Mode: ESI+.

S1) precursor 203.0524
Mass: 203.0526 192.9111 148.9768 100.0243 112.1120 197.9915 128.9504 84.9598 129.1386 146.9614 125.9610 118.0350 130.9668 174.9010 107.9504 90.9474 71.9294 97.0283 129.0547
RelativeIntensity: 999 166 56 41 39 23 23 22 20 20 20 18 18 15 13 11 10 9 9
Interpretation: Ion formula probably C6H12NaO6+. RT = 363 s

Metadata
Mass spectrometer: Q Exactive
Study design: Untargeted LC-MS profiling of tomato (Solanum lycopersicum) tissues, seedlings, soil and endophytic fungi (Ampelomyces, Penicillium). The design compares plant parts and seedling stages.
Sample: method: Scherzo column, positive ESI, Q Exactive; run type: blank
Study: Tomato Endophyte Positive Mode
Keywords: Tomato, Endophyte
